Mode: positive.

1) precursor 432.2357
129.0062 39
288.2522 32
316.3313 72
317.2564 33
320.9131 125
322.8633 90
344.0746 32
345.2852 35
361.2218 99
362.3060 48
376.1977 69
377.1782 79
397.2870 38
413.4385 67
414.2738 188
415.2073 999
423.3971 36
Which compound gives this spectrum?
Tentative composition C24H34NO6+. tR 17.7 min.

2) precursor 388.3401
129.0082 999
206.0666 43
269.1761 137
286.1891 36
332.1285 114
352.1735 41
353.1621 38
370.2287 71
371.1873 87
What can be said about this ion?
Tentative composition C22H46NO4+. This scan alone may not settle the call. Much of the strong signal is not assigned to this ion. tR 17.5 min.

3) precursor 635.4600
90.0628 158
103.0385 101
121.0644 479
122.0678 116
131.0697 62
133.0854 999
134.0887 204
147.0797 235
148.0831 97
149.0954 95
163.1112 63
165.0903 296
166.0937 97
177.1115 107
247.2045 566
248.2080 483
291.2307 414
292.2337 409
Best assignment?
By mass alone: 163.1112 C11H15O+, 149.0954 C10H13O+, 133.0854 C6H13O3+, 131.0697 C6H11O3+, 121.0644 C8H9O+, 103.0385 C4H7O3+. Often a marker: 133.0854 (polyethylene glycol unit); isomers are possible. Candidate ion formulas, none certain: C36H63N2O7+ 0.36. tR 14.7 min.

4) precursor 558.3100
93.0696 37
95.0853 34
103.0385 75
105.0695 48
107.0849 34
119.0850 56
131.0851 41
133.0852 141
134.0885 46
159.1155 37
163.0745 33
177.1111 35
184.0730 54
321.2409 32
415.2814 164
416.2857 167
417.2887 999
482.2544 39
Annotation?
By mass alone: 119.0850 C9H11+, 103.0385 C4H7O3+. tR 16.9 min.

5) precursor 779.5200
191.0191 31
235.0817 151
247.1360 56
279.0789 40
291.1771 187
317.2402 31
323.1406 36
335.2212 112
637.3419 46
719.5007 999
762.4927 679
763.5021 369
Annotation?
Mass differences fit NH3 to 762.4927, C2H4O2 to 719.5007. tR 15.3 min.

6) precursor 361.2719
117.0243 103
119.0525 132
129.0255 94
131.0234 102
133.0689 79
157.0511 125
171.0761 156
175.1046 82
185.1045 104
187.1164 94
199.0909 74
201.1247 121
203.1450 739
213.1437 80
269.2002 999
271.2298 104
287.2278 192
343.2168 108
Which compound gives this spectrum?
Tentative composition C23H37O3+. Much of the strong signal is not assigned to this ion. tR 15.7 min.

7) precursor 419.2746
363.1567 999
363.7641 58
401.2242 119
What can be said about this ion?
The ion is C23H40NaO5+. This ion alone may not settle the call. Much of the strong signal is not assigned to this ion. tR 16.3 min.

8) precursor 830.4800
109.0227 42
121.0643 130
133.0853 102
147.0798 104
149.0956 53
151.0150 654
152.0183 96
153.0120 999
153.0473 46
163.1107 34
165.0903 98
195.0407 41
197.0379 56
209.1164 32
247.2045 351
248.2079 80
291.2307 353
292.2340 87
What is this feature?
By mass alone: 149.0956 C10H13O+, 133.0853 C6H13O3+, 121.0643 C8H9O+. tR 16.0 min.

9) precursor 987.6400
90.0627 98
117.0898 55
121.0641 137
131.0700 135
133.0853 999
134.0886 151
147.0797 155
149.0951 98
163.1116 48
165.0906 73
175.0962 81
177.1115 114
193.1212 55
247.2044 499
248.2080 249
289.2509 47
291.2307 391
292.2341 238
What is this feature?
By mass alone: 133.0853 C6H13O3+, 131.0700 C6H11O3+. Often a marker: 133.0853 (polyethylene glycol unit); isomers are possible. tR 13.7 min.

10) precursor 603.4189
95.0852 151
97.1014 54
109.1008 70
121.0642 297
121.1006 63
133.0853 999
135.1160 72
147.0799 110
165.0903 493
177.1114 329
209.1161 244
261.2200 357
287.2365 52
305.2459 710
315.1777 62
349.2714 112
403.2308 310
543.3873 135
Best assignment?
By mass alone: 135.1160 C10H15+, 133.0853 C6H13O3+, 121.1006 C9H13+, 121.0642 C8H9O+, 109.1008 C8H13+, 97.1014 C7H13+, 95.0852 C7H11+. Often a marker: 133.0853 (polyethylene glycol unit); isomers are possible. Candidate ion formulas, none certain: C31H59N2O9+ 0.48. tR 16.1 min.

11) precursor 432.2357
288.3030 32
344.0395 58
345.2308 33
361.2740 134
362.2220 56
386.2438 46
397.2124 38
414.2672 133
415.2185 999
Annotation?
Tentative composition C24H34NO6+. This scan alone may not settle the call. Much of the strong signal is not assigned to this ion. tR 13.6 min.

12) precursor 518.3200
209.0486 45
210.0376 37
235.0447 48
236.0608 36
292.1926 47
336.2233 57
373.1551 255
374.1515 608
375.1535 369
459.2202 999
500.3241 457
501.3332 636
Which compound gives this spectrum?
Tentative composition C26H49NO7P+. This scan alone may not settle the call. Much of the strong signal is not assigned to this ion. tR 17.2 min.

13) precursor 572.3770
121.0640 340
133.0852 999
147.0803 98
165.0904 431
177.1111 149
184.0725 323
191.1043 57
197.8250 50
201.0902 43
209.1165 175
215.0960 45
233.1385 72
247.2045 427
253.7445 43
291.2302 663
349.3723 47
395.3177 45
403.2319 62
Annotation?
Candidate ion formulas, none certain: C30H54NO9+ 0.59. If C30H54NO9+: fragment formulas: 403.2319 C20H35O8+, 291.2302 C19H31O2+, 247.2045 C17H27O+, 209.1165 C12H17O3+, 201.0902 C13H13O2+, 177.1111 C8H17O4+, 165.0904 C10H13O2+, 147.0803 C10H11O+, 133.0852 C6H13O3+, 121.0640 C8H9O+. tR 15.1 min.

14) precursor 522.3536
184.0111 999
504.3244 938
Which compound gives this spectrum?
Tentative composition C26H53NO7P+. This scan alone may not settle the call. tR 17.4 min.

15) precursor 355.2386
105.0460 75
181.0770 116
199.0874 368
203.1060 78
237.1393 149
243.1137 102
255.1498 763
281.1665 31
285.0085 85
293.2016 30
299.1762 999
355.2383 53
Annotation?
Reads as calcium adduct ion (CaC18H37NO3+). tR 16.7 min.

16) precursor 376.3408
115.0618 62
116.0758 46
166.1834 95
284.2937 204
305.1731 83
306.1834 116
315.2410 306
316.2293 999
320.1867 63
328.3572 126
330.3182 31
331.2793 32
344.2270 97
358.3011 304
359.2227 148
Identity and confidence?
The ion is C21H46NO4+. This scan alone may not settle the call. tR 16.8 min.

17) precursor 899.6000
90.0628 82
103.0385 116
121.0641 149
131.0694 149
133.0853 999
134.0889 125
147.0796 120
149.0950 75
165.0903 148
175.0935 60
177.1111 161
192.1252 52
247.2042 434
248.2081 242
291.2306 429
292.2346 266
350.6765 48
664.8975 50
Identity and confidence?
By mass alone: 133.0853 C6H13O3+, 121.0641 C8H9O+, 103.0385 C4H7O3+. Often a marker: 133.0853 (polyethylene glycol unit); isomers are possible. tR 13.8 min.

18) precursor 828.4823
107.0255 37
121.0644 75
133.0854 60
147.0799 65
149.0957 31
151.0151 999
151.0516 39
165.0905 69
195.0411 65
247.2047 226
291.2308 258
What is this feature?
By mass alone: 133.0854 C6H13O3+, 121.0644 C8H9O+. tR 15.9 min.

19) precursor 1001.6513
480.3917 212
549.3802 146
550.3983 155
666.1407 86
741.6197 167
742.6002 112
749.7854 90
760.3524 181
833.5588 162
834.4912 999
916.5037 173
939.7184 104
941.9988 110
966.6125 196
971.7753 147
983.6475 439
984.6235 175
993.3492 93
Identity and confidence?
Mass differences fit NH3 to 984.6235, H2O + NH3 to 966.6125. tR 18.4 min.

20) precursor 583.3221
95.0854 93 C7H11+
98.9841 122 H4O4P+
127.0021 85 C5H3O4+
143.9462 71
155.0097 999 C3H8O5P+
159.8631 67
177.9365 74
187.7811 75
261.0278 71
272.0267 76
307.6645 94
308.7635 67
317.0620 85 C9H18O10P+
323.1890 69
341.3029 666 C21H41O3+
453.6675 69
538.3585 99
578.6764 94
Which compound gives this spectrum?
Likely the lipid LPI 18:0 (C27H53O12P, [M+H-H2O]+). This scan alone may not settle the call. tR 14.5 min.

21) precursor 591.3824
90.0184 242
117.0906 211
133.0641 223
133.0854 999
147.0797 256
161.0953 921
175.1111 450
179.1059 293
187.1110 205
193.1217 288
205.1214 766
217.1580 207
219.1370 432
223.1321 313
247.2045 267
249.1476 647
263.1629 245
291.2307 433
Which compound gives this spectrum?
By mass alone: 133.0854 C6H13O3+, 117.0906 C6H13O2+. Often a marker: 133.0854 (polyethylene glycol unit); isomers are possible. Candidate ion formulas, none certain: C29H55N2O10+ 0.45. tR 17.4 min.

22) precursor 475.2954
91.0571 85
119.0849 87 C9H11+
120.9653 61
135.0799 75 C9H11O+
136.9992 42 C3H6O4P+
155.0097 68
164.0073 56
191.1060 38
233.1496 40
251.0458 150 C12H12O4P+
307.1080 743 C16H20O4P+ (C12H24 lost)
312.2610 132
363.1703 999 C20H28O4P+ (C8H16 lost)
375.2120 78
401.1903 43
419.1974 43
432.2161 45
475.2963 51 C28H44O4P+ (precursor)
Identity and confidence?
Likely formula C28H43O4P ([M+H]+, ion C28H44O4P+). tR 14.9 min.
Ranked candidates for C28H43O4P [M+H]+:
- bis(2,4-ditert-butylphenyl) hydrogen phosphate, CC(C)(C)c1ccc(OP(=O)(O)Oc2ccc(C(C)(C)C)cc2C(C)(C)C)c(C(C)(C)C)c1: 0.26
- CC(C)(C)CC(C)(C)c1ccc(OP(=O)(O)Oc2ccc(C(C)(C)CC(C)(C)C)cc2)cc1: 0.16
- bis(4-tert-butylphenyl) 2-ethylhexyl phosphate, CCCCC(CC)COP(=O)(Oc1ccc(C(C)(C)C)cc1)Oc1ccc(C(C)(C)C)cc1: 0.04
- none of these: 0.54

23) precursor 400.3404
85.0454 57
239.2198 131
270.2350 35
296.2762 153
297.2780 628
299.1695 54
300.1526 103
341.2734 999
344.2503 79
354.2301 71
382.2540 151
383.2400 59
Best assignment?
The ion is C23H46NO4+. Much of the strong signal is not assigned to this ion. tR 17.5 min.

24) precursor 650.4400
103.0386 999 C4H7O3+
104.0419 179
105.0427 57
121.0643 75 C8H9O+
133.0854 46
147.0646 95 C6H11O4+
147.0798 48 C10H11O+
165.0903 79 C10H13O2+
166.0937 41
247.2045 106 C17H27O+
248.2079 99
249.2111 31
291.2306 127 C19H31O2+
292.2339 157
293.2372 61
Which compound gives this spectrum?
Tentative composition C40H60NO6+. This scan alone may not settle the call. tR 16.1 min.

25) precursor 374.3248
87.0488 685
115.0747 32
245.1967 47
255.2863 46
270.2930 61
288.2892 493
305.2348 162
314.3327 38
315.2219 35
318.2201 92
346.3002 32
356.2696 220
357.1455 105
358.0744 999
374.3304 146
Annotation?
Tentative composition C21H44NO4+. Much of the strong signal is not assigned to this ion. tR 18.2 min.

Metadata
Sample origin: Homo sapiens
Acquired on: LTQ Orbitrap Velos
Preparation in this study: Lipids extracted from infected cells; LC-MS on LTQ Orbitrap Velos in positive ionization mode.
Strain: 2B4
Method: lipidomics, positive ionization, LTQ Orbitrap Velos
Time: 60 h post-infection
Treatment: mock infection
Material: cells
Dose: MOI 5
Study: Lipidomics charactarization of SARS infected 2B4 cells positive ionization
